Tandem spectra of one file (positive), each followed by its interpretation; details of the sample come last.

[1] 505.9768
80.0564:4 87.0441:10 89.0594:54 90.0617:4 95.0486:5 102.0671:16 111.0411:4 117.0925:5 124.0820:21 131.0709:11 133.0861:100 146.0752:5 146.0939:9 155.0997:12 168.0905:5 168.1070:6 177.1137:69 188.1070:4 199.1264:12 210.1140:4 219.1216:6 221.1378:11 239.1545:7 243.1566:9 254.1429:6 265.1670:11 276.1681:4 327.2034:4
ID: Fragments with one fitting formula: 131.0709 C6H11O3+, 89.0594 C4H9O2+, 87.0441 C4H7O2+. Often a marker: 89.0594 (polyethylene glycol unit); isomers are possible. RT 3.8 min.

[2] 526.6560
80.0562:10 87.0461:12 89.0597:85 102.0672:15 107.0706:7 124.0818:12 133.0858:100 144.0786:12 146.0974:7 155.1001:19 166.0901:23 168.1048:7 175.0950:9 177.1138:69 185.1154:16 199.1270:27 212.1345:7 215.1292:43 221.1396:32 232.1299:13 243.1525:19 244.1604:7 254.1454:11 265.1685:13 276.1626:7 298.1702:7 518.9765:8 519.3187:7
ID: Fragments with one fitting formula: 107.0706 C4H11O3+, 89.0597 C4H9O2+. Often a marker: 89.0597 (polyethylene glycol unit); isomers are possible. RT 3.8 min.

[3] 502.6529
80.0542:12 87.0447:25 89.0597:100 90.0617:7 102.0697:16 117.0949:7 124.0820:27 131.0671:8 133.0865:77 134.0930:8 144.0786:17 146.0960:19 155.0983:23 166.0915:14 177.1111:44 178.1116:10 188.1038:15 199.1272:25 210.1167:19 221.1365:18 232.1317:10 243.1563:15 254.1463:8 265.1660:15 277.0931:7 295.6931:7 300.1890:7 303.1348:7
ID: Fragments with one fitting formula: 146.0960 C10H12N+, 89.0597 C4H9O2+, 87.0447 C4H7O2+. Often a marker: 89.0597 (polyethylene glycol unit); isomers are possible. RT 3.7 min.

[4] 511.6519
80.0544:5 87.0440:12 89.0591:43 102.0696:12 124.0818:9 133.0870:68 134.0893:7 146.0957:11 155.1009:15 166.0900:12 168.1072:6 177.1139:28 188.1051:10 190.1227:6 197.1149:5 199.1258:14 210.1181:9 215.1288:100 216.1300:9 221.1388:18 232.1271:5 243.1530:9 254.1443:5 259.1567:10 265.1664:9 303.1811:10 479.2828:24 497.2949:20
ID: Fragments with one fitting formula: 146.0957 C10H12N+, 89.0591 C4H9O2+, 87.0440 C4H7O2+. Often a marker: 89.0591 (polyethylene glycol unit); isomers are possible. RT 3.8 min.

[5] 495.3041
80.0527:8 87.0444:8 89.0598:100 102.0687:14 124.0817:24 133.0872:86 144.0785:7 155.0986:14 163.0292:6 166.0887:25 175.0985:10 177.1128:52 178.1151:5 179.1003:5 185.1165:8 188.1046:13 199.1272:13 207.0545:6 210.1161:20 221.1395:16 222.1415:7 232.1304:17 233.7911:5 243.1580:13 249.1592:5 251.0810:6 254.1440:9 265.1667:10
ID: Fragments with one fitting formula: 89.0598 C4H9O2+, 87.0444 C4H7O2+. Often a marker: 89.0598 (polyethylene glycol unit); isomers are possible. RT 3.7 min.

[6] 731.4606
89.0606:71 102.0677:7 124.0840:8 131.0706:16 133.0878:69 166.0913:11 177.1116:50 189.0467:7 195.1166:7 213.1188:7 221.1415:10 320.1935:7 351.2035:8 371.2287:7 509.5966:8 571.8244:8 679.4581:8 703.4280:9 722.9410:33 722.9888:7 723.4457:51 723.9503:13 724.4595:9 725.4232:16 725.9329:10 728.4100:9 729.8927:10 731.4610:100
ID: Neutral losses: C2H4 to 703.4280. Fragments with one fitting formula: 131.0706 C6H11O3+. RT 3.7 min.

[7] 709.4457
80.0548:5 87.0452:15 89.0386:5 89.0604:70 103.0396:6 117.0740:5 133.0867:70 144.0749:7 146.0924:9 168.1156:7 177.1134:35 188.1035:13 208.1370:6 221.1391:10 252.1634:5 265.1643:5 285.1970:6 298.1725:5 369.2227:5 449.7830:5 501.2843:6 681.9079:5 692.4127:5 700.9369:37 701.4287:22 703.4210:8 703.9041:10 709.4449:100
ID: Ion formula probably C34H65N2O13+. This ion alone may not settle the call. RT 3.7 min.

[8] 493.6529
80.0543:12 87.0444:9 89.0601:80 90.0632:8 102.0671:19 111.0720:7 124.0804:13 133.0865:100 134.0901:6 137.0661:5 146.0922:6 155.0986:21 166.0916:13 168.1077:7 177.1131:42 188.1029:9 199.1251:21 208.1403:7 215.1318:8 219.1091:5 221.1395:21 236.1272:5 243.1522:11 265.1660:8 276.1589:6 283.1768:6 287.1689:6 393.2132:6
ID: Fragments with one fitting formula: 89.0601 C4H9O2+, 87.0444 C4H7O2+. Often a marker: 89.0601 (polyethylene glycol unit); isomers are possible. RT 3.7 min.

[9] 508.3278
80.0507:9 87.0430:12[C4H7O2+] 89.0600:94 102.0684:22 117.0922:7 124.0808:9 131.0662:8 133.0859:100 134.0893:21 144.0778:13 147.0970:8 155.0993:13 166.0913:28 177.1134:66 188.1064:32[C12H14NO+] 199.1288:20 210.1199:22 221.1388:31 232.1277:17 239.1478:10[C10H23O6+] 243.1496:7 244.1560:8 254.1403:11 265.1605:10 353.2144:8 375.2052:9 409.1772:8 504.2874:8
ID: Ion formula probably C28H46NO7+. This scan alone may not settle the call. Estimated probability 0.78. RT 3.8 min.

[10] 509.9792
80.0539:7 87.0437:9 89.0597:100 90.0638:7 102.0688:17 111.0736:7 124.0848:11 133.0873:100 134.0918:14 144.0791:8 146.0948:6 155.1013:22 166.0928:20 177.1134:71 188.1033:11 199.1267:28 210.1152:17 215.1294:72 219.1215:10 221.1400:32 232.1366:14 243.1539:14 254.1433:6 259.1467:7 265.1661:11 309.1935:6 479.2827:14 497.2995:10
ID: Fragments with one fitting formula: 89.0597 C4H9O2+, 87.0437 C4H7O2+. Often a marker: 89.0597 (polyethylene glycol unit); isomers are possible. RT 3.8 min.

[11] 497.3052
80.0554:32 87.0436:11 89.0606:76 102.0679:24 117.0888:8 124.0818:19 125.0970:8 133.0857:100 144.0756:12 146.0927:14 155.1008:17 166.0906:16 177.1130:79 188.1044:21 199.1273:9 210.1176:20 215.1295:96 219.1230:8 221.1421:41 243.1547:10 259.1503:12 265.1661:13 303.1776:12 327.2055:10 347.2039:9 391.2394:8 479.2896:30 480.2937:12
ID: Fragments with one fitting formula: 144.0756 C5H10N3O2+, 87.0436 C4H7O2+. RT 3.8 min.

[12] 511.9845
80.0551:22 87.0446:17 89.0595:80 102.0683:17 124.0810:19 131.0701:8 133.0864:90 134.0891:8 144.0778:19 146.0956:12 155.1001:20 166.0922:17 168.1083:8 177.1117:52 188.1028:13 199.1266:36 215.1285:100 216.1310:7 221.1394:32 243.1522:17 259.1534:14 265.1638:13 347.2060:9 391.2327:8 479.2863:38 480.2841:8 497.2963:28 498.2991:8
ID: Fragments with one fitting formula: 146.0956 C10H12N+, 89.0595 C4H9O2+, 87.0446 C4H7O2+. Often a marker: 89.0595 (polyethylene glycol unit); isomers are possible. RT 3.8 min.

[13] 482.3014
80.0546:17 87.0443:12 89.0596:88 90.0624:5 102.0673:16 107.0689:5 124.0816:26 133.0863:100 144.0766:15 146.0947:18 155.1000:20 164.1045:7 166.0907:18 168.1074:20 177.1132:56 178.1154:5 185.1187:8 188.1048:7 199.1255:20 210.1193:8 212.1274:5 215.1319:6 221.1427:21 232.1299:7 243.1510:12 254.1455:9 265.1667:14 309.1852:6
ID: Fragments with one fitting formula: 89.0596 C4H9O2+, 87.0443 C4H7O2+. Often a marker: 89.0596 (polyethylene glycol unit); isomers are possible. RT 3.7 min.

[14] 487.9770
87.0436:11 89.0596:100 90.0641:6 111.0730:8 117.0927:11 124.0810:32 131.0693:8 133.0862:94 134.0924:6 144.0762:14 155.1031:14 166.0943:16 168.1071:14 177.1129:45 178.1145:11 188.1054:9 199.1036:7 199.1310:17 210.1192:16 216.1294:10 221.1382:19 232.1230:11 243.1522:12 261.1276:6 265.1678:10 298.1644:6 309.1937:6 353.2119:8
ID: Fragments with one fitting formula: 144.0762 C5H10N3O2+, 89.0596 C4H9O2+, 87.0436 C4H7O2+. Often a marker: 89.0596 (polyethylene glycol unit); isomers are possible. RT 3.7 min.

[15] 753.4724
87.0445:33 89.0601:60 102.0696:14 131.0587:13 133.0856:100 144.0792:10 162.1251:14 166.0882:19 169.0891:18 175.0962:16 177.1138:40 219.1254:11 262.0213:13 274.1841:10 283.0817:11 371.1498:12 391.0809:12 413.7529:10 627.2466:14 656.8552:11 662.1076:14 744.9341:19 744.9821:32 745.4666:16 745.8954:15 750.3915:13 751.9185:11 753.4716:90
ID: Fragments with one fitting formula: 89.0601 C4H9O2+, 87.0445 C4H7O2+. Often a marker: 89.0601 (polyethylene glycol unit); isomers are possible. RT 3.8 min.

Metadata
Instrument: maXis
Study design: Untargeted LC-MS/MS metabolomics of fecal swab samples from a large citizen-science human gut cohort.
This injection: run type: blank
Data set: AmericanGut3K dataset
Tags: Fecal
MassIVE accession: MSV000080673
